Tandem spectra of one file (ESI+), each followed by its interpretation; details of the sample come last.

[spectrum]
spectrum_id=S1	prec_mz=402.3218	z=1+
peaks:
- 79.0545: 308 C6H7+
- 81.0701: 656 C6H9+
- 85.0650: 547 C5H9O+
- 93.0700: 479 C7H9+
- 95.0856: 343 C7H11+
- 97.1013: 284 C7H13+
- 105.0700: 286 C8H9+
- 107.0857: 590 C8H11+
- 135.1169: 263 C10H15+
- 149.1329: 303 C11H17+
- 159.1172: 465 C12H15+
- 177.1276: 437 C12H17O+
- 269.2112: 999 C16H29O3+ (loss of C6H15NO2)
- 275.2004: 522
C22H44NO5+; most likely C22H40O5 as [M+NH4]+. No structure assigned. RT 12.1 min.

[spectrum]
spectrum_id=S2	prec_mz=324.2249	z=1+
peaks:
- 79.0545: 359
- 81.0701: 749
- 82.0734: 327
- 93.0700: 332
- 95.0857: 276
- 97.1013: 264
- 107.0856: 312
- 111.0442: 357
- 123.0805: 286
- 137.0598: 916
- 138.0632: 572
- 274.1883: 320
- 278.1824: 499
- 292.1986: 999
Ion formula C19H31O4+; adduct and structure open. What was isolated is the M+1 isotope of that ion. RT 12.1 min.

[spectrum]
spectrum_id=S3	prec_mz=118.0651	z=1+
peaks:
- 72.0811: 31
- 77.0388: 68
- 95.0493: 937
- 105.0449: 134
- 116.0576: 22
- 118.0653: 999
Ion formula probably C8H8N+. RT 12.2 min.

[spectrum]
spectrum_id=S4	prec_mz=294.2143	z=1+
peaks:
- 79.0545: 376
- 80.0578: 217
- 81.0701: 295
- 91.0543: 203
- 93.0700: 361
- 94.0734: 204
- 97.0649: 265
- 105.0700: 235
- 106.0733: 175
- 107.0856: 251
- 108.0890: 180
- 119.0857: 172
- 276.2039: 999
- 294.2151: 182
Ion formula C18H29O3+; adduct and structure open. What was isolated is the M+1 isotope of that ion. RT 12.2 min.

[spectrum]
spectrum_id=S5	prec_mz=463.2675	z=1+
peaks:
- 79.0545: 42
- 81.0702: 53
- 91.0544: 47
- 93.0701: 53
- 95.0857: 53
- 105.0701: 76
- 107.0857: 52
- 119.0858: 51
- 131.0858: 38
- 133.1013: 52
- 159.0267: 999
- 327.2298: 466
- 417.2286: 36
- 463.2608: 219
Formula candidates: C24H40NaO7+ 0.12. Low-mass fragments fit 133.1013 C10H13+, 119.0858 C9H11+, 107.0857 C8H11+, 105.0701 C8H9+, 95.0857 C7H11+, 93.0701 C7H9+, 81.0702 C6H9+. RT 12.2 min.

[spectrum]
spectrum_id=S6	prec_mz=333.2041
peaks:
- 79.0546: 74 C6H7+
- 81.0701: 110 C6H9+
- 91.0543: 93 C7H7+
- 93.0700: 76 C7H9+
- 95.0492: 68 C6H7O+
- 95.0858: 59 C7H11+
- 105.0702: 82 C8H9+
- 107.0857: 61 C8H11+
- 119.0857: 69 C9H11+
- 145.1013: 65 C11H13+ (loss of C7H17NaO4)
- 175.0758: 59 C11H11O2+ (loss of C7H19NaO2)
- 287.1644: 143
- 315.1933: 375 C18H28NaO3+ (loss of H2O)
- 333.2039: 999 C18H30NaO4+ (precursor)
C18H30NaO4+; most likely C18H30O4 as [M+Na]+. No structure assigned. RT 12.2 min.

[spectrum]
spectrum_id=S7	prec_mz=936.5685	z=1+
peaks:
- 79.0545: 34
- 87.0442: 100 C4H7O2+
- 89.0598: 442 C4H9O2+
- 103.0544: 36
- 105.0700: 999 C8H9+
- 121.0649: 64 C8H9O+
- 131.0856: 65 C10H11+
- 133.0861: 269 C6H13O3+
- 147.0807: 67 C10H11O+
- 177.1123: 76 C8H17O4+
- 225.1279: 188 C16H17O+
- 269.1535: 32
- 373.2169: 74 C26H29O2+
- 447.3476: 38
Ion formula probably C50H82NO15+. RT 12.3 min.

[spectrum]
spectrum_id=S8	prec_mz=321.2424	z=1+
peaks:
- 79.0545: 315 C6H7+
- 81.0701: 337 C6H9+
- 91.0543: 258 C7H7+
- 93.0700: 322 C7H9+
- 95.0856: 265 C7H11+
- 105.0701: 347 C8H9+
- 107.0857: 467 C8H11+
- 119.0857: 320 C9H11+
- 133.1013: 246 C10H13+ (loss of C10H20O3)
- 145.1014: 251 C11H13+ (loss of C9H20O3)
- 149.0963: 307 C10H13O+ (loss of C10H20O2)
- 219.1748: 344 C15H23O+ (loss of C5H10O2)
- 275.2005: 999 C18H27O2+ (loss of C2H6O)
- 321.2424: 315 C20H33O3+ (precursor)
A weak lead: FA 18:4;O ethyl ester, C20H32O3, [M+H]+. RT 12.3 min.

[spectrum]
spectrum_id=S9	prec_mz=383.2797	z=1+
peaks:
- 79.0546: 406 C6H7+
- 81.0702: 927 C6H9+
- 93.0700: 569 C7H9+
- 95.0857: 430 C7H11+
- 97.0650: 408 C6H9O+
- 107.0857: 500 C8H11+
- 119.0858: 324 C9H11+
- 121.1013: 505 C9H13+
- 123.0805: 384 C8H11O+
- 149.0965: 463 C10H13O+
- 193.1225: 814 C12H17O2+ (loss of C10H22O3)
- 273.1854: 378
- 291.1953: 999
- 337.2374: 400 C20H33O4+ (loss of C2H6O)
C22H39O5+; most likely C22H38O5 as [M+H]+. No structure assigned. RT 12.3 min.

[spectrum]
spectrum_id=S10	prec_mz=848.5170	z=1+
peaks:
- 79.0545: 32
- 87.0442: 79 C4H7O2+
- 89.0599: 434
- 105.0700: 999 C8H9+
- 121.0649: 80 C8H9O+
- 131.0857: 65 C10H11+
- 133.0861: 273
- 147.0807: 60 C10H11O+
- 177.1124: 77
- 225.1278: 171 C16H17O+
- 251.1434: 29
- 269.1538: 28
- 373.2171: 69 C26H29O2+
- 447.3488: 28
Ion formula probably C46H74NO13+. RT 12.3 min.

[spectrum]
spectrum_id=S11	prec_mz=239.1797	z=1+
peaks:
- 79.0545: 131 C6H7+ (loss of C12H16)
- 81.0338: 444
- 81.0701: 214 C6H9+ (loss of C12H14)
- 83.0858: 190 C6H11+ (loss of C12H12)
- 91.0543: 125 C7H7+ (loss of C11H16)
- 95.0493: 251
- 129.0700: 150 C10H9+ (loss of C8H14)
- 157.1015: 287 C12H13+ (loss of C6H10)
- 169.1015: 229 C13H13+ (loss of C5H10)
- 171.1171: 199 C13H15+ (loss of C5H8)
- 183.1171: 285 C14H15+ (loss of C4H8)
- 193.1225: 365
- 197.1328: 289 C15H17+ (loss of C3H6)
- 239.1801: 999 C18H23+ (precursor)
Ion formula C18H23+; adduct and structure open. RT 12.3 min.

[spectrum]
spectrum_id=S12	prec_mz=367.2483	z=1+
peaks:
- 79.0545: 170 C6H7+
- 81.0701: 316 C6H9+
- 93.0700: 274 C7H9+
- 95.0857: 276 C7H11+
- 107.0857: 249 C8H11+
- 109.1014: 179 C8H13+
- 119.0857: 189 C9H11+
- 121.1014: 178 C9H13+
- 125.0599: 210 C7H9O2+
- 133.1014: 192 C10H13+
- 135.1169: 179 C10H15+
- 153.0547: 198 C8H9O3+
- 293.2106: 280 C18H29O3+ (loss of C3H6O2)
- 321.2063: 999 C19H29O4+ (loss of C2H6O)
C21H35O5+; most likely C21H34O5 as [M+H]+. No structure assigned. RT 12.3 min.

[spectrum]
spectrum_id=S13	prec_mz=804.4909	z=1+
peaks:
- 87.0442: 75 C4H7O2+
- 89.0599: 436
- 103.0544: 33
- 105.0700: 999 C8H9+
- 121.0650: 83 C8H9O+
- 131.0856: 67 C10H11+
- 133.0861: 298
- 147.0807: 56 C10H11O+
- 177.1124: 84
- 225.1279: 189 C16H17O+
- 251.1433: 30
- 269.1536: 45 C18H21O2+
- 373.2166: 70 C26H29O2+
- 447.3476: 33
C44H70NO12+; most likely C44H66O12 as [M+NH4]+. No structure assigned. RT 12.4 min.

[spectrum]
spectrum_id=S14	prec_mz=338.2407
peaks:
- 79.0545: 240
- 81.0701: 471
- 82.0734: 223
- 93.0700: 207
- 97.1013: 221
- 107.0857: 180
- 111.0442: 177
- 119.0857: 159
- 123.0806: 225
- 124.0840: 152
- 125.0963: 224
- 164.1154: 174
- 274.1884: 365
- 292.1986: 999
Ion formula C20H33O4+; adduct and structure open. What was isolated is the M+1 isotope of that ion. RT 12.4 min.

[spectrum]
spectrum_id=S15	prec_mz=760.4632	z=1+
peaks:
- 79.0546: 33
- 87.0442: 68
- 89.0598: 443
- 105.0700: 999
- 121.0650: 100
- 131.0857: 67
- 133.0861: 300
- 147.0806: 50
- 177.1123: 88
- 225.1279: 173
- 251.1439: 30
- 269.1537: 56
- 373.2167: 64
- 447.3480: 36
Low-mass fragments fit 133.0861 C6H13O3+, 131.0857 C10H11+, 121.0650 C8H9O+, 105.0700 C8H9+, 89.0598 C4H9O2+, 87.0442 C4H7O2+. Commonly read as 133.0861 (polyethylene glycol unit), 89.0598 (polyethylene glycol unit), though other structures fit. RT 12.4 min.

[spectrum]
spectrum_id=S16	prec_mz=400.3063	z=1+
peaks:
- 79.0544: 452 C6H7+
- 81.0701: 743 C6H9+
- 83.0858: 494 C6H11+
- 93.0702: 470 C7H9+
- 95.0859: 450 C7H11+
- 97.1014: 921 C7H13+
- 107.0856: 637 C8H11+
- 119.0859: 392 C9H11+
- 123.0807: 633 C8H11O+
- 125.0962: 999 C8H13O+
- 135.0806: 394 C9H11O+
- 217.1436: 537 C11H21O4+ (loss of C11H21NO)
- 291.1957: 845
- 319.2269: 490 C20H31O3+ (loss of C2H11NO2)
Ion formula probably C22H42NO5+. This ion alone may not settle the call. RT 12.4 min.

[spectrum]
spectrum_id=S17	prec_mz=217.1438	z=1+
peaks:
- 79.0545: 246 C6H7+ (loss of C5H14O4)
- 83.0858: 333 C6H11+ (loss of C5H10O4)
- 91.0544: 430 C7H7+ (loss of C4H14O4)
- 93.0701: 244 C7H9+ (loss of C4H12O4)
- 97.1013: 999 C7H13+ (loss of C4H8O4)
- 105.0700: 231 C8H9+ (loss of C3H12O4)
- 107.0856: 408 C8H11+ (loss of C3H10O4)
- 117.0699: 250 C9H9+ (loss of C2H12O4)
- 119.0858: 317 C9H11+ (loss of C2H10O4)
- 125.0963: 948 C8H13O+ (loss of C3H8O3)
- 131.0857: 297 C10H11+ (loss of CH10O4)
- 133.1015: 245 C10H13+ (loss of CH8O4)
- 135.0806: 269 C9H11O+ (loss of C2H10O3)
- 199.1483: 267
A weak lead: MG 8:0;O, C11H22O5, [M+H-H2O]+. RT 12.4 min.

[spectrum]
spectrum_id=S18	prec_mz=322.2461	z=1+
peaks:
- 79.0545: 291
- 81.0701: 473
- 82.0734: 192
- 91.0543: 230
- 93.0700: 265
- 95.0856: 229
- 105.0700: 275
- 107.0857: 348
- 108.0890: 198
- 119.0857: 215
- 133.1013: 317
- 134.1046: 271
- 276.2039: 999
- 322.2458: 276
C20H33O3+; most likely C20H32O3 as [M+H]+. No structure assigned. What was isolated is the M+1 isotope of that ion. RT 12.4 min.

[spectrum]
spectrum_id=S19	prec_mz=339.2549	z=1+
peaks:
- 79.0545: 394 C6H7+
- 81.0701: 999 C6H9+
- 83.0857: 365 C6H11+
- 91.0543: 393 C7H7+
- 93.0700: 544 C7H9+
- 95.0494: 360 C6H7O+
- 95.0857: 560 C7H11+
- 105.0700: 442 C8H9+
- 107.0856: 535 C8H11+
- 109.1013: 422 C8H13+
- 119.0857: 425 C9H11+
- 133.1014: 512 C10H13+
- 275.2006: 867 C18H27O2+ (loss of C2H8O2)
- 293.2077: 608
A weak lead: FA 18:3;O2 ethyl ester, C20H34O4, [M+H]+. RT 12.4 min.

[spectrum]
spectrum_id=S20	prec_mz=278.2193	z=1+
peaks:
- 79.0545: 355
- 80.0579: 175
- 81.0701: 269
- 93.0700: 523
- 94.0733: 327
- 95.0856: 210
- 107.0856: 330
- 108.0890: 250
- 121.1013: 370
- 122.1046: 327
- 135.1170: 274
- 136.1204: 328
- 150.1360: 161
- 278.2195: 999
Ion formula C18H29O2+; adduct and structure open. What was isolated is the M+1 isotope of that ion. RT 12.4 min.

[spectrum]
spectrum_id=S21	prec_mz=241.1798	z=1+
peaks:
- 79.0545: 325 C6H7+ (loss of C8H18O3)
- 81.0701: 999 C6H9+ (loss of C8H16O3)
- 83.0857: 194 C6H11+ (loss of C8H14O3)
- 91.0544: 222 C7H7+ (loss of C7H18O3)
- 93.0700: 778 C7H9+ (loss of C7H16O3)
- 95.0857: 314 C7H11+ (loss of C7H14O3)
- 107.0856: 383 C8H11+ (loss of C6H14O3)
- 121.1013: 235 C9H13+ (loss of C5H12O3)
- 131.0857: 183 C10H11+ (loss of C4H14O3)
- 135.1169: 265 C10H15+ (loss of C4H10O3)
- 149.1328: 766 C11H17+ (loss of C3H8O3)
- 159.1172: 378 C12H15+ (loss of C2H10O3)
- 177.1277: 204 C12H17O+ (loss of C2H8O2)
- 195.1383: 311 C12H19O2+ (loss of C2H6O)
A weak lead: FA 12:2;O ethyl ester, C14H24O3, [M+H]+. RT 12.5 min.

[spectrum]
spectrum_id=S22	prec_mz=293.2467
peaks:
- 79.0545: 292 C6H7+
- 81.0701: 999 C6H9+
- 93.0700: 313 C7H9+
- 95.0856: 737 C7H11+ (loss of C12H22O2)
- 105.0700: 248 C8H9+ (loss of C11H24O2)
- 107.0856: 283 C8H11+ (loss of C11H22O2)
- 109.0650: 224 C7H9O+ (loss of C12H24O)
- 109.1013: 548 C8H13+ (loss of C11H20O2)
- 119.0857: 229 C9H11+ (loss of C10H22O2)
- 121.1013: 226 C9H13+ (loss of C10H20O2)
- 123.1169: 251 C9H15+ (loss of C10H18O2)
- 133.1013: 250 C10H13+ (loss of C9H20O2)
- 275.2005: 734
- 293.2471: 195 C19H33O2+ (precursor)
A weak lead: FA 18:3 methyl ester, C19H32O2, [M+H]+. RT 12.5 min.

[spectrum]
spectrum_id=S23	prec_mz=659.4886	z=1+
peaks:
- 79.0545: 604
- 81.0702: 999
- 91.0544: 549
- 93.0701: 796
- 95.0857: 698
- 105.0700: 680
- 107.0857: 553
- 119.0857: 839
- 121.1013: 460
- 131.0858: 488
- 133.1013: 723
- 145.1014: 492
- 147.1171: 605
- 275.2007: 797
Formula candidates: C40H67O7+ 0.82. If right, neutral C40H66O7, [M+H]+. Under C40H67O7+: fragments: 275.2007 C18H27O2+, 147.1171 C11H15+, 145.1014 C11H13+, 133.1013 C10H13+, 131.0858 C10H11+, 121.1013 C9H13+, 119.0857 C9H11+, 107.0857 C8H11+, 105.0700 C8H9+, 95.0857 C7H11+, 93.0701 C7H9+, 91.0544 C7H7+, 81.0702 C6H9+, 79.0545 C6H7+. RT 12.5 min.

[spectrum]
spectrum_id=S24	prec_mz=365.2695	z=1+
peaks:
- 81.0701: 78 C6H9+
- 95.0857: 107 C7H11+
- 107.0857: 78 C8H11+
- 123.0806: 239 C8H11O+
- 137.0963: 125 C9H13O+
- 151.1120: 197 C10H15O+
- 165.0913: 215 C10H13O2+
- 167.0606: 87
- 185.0712: 503
- 222.0792: 105
- 291.1953: 89 C18H27O3+ (loss of C4H10O)
- 347.1761: 126
- 347.2587: 440 C22H35O3+ (loss of H2O)
- 365.2694: 999 C22H37O4+ (precursor)
Ion formula probably C22H37O4+. RT 12.5 min.
Chance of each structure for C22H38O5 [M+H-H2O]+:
misoprostol, CCCCC(C)(O)CC=CC1C(O)CC(=O)C1CCCCCCC(=O)OC: 16%
something else: 84%

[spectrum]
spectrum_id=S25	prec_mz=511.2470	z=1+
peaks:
- 79.0545: 146 C6H7+
- 81.0701: 999 C6H9+
- 83.0858: 187 C6H11+
- 85.0650: 328 C5H9O+
- 99.0807: 62 C6H11O+
- 116.0167: 66 C4H6NOS+
- 127.1119: 331 C8H15O+
- 264.1051: 70 C14H18NO2S+
- 385.1433: 127 C17H25N2O6S+ (loss of C8H14O)
- 419.2016: 85 C22H31N2O4S+ (loss of C3H8O3)
- 447.1941: 94 C23H31N2O5S+ (loss of C2H8O2)
- 465.2054: 186 C23H33N2O6S+ (loss of C2H6O)
- 493.2372: 172 C25H37N2O6S+ (loss of H2O)
- 511.2464: 156 C25H39N2O7S+ (precursor)
Ion formula probably C25H39N2O7S+. A better scan would help confirm this. RT 12.5 min.

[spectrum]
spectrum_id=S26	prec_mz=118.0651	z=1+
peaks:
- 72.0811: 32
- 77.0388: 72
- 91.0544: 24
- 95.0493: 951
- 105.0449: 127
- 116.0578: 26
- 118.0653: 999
Ion formula probably C8H8N+. RT 12.5 min.

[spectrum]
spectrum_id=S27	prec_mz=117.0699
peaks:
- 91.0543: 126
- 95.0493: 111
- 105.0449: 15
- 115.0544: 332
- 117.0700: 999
Ion formula C9H9+; adduct and structure open. RT 12.6 min.

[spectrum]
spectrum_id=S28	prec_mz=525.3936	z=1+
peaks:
- 81.0701: 294 C6H9+
- 143.0858: 266 C11H11+
- 157.1016: 303 C12H13+
- 169.1014: 251 C13H13+
- 171.1171: 274 C13H15+
- 183.1171: 311 C14H15+
- 185.1329: 195 C14H17+
- 195.1171: 213 C15H15+
- 197.1328: 226 C15H17+
- 209.1330: 274 C16H17+
- 415.3000: 219
- 433.3106: 610
- 479.3527: 379 C32H47O3+ (loss of C2H6O)
- 525.3942: 999 C34H53O4+ (precursor)
Ion formula probably C34H53O4+. RT 12.6 min.

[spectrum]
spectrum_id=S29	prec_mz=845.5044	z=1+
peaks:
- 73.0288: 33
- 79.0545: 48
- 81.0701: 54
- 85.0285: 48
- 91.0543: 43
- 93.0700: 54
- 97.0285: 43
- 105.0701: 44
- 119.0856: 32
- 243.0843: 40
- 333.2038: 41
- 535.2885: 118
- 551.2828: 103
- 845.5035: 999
Low-mass fragments fit 119.0856 C9H11+, 105.0701 C8H9+, 97.0285 C5H5O2+, 93.0700 C7H9+, 91.0543 C7H7+, 85.0285 C4H5O2+, 81.0701 C6H9+, 79.0545 C6H7+, 73.0288 C3H5O2+. Commonly read as 91.0543 (benzyl or tropylium), though other structures fit. RT 12.6 min.

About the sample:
Source given for the study: Solanum lycopersicum
Instrument: Q Exactive
Sample metadata: material: soil; method: Scherzo column, positive ESI, Q Exactive; extract: methanol-water (1:1)
Data set: Tomato Endophyte Positive Mode
